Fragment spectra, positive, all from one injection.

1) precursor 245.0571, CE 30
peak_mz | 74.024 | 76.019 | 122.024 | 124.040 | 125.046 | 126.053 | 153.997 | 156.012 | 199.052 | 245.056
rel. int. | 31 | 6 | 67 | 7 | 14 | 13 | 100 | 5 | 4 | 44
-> Ranked ion formulas (unconfirmed): C7H14N2NaO4S+ (score 0.10, explains 87%). Small ions: 124.040 C6H6NO2+, 74.024 C2H4NO2+. Eluted at 10.1 min.

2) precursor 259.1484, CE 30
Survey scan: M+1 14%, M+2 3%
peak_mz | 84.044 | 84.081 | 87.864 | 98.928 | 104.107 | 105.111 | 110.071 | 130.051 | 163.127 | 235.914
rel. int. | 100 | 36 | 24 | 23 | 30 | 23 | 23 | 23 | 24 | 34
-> Small ions: 104.107 C5H14NO+, 84.081 C5H10N+, 84.044 C4H6NO+. Eluted at 10.1 min.

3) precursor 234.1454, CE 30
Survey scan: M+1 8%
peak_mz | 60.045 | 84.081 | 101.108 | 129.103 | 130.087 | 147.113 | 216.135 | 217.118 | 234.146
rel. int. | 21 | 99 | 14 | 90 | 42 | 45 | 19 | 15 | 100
assignment | C2H6NO+ | C5H10N+ | C5H13N2+ | C6H13N2O+ | C6H12NO2+ | C6H15N2O2+ loss of C3H5NO2 | C9H18N3O3+ loss of H2O | C9H17N2O4+ loss of NH3 | C9H20N3O4+ precursor
-> Likely Seryl-lysine, NCCCCC(NC(=O)C(N)CO)C(=O)O or a close isomer (C9H19N3O4, [M+H]+). Class: Carboxylic acids and derivatives. Eluted at 10.0 min.
Chance of each structure for C9H19N3O4 [M+H]+: Seryl-lysine, NCCCCC(NC(=O)C(N)CO)C(=O)O, p=78%; not listed, p=22%

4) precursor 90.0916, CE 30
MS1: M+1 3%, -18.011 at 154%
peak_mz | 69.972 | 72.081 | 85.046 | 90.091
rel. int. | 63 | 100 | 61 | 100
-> Ion C4H12NO+, likely [M+H]+ of C4H11NO; structure open. Eluted at 10.1 min.

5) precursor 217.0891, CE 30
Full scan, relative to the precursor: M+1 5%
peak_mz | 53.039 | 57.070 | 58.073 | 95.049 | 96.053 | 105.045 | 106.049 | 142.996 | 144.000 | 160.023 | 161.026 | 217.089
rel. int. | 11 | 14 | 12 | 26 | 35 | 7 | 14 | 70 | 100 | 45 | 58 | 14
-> Reads as magnesium adduct ion (MgC4H16N3O4Na+). Eluted at 10.1 min.

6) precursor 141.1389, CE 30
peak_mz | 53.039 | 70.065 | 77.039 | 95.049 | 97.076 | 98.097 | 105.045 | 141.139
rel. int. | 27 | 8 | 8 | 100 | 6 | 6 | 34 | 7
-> Ion C8H17N2+, likely [M+H]+ of C8H16N2; structure open. Much of the strong signal is not assigned to this ion. The spectrum may be mixed. Eluted at 10.1 min.

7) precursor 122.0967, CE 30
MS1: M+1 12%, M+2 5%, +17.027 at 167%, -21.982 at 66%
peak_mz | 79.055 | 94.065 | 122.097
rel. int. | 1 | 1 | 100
assignment | C6H7+ loss of C2H5N | C6H8N+ loss of C2H4 | C8H12N+ precursor
-> Ion C8H12N+, likely [M+H]+ of C8H11N; structure open. A better scan would help confirm this. Eluted at 10.0 min.
Chance of each structure for C8H11N [M+H]+: N-ethylaniline, CCNc1ccccc1, p=24%; 4-ethylaniline, CCc1ccc(N)cc1, p=7%; not listed, p=69%

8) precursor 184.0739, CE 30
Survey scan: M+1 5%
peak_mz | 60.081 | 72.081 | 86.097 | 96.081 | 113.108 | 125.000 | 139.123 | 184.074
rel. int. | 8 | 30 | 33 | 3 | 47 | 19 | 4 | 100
assignment | C3H10N+ | C4H10N+ | C5H12N+ loss of H3PO4 | - | - | C2H6O4P+ loss of C3H9N | - | C5H15NO4P+ precursor
-> Ion formula probably C5H15NO4P+. This spectrum alone may not be enough to confirm it. Eluted at 10.1 min.

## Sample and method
Organism: Homo sapiens
Instrument: Thermo Q Exactive Plus Orbitrap
Sample metadata: method: HILIC, positive mode; material: jejunum lumen supernatant; time: time point 17; factor: Time point 17
Data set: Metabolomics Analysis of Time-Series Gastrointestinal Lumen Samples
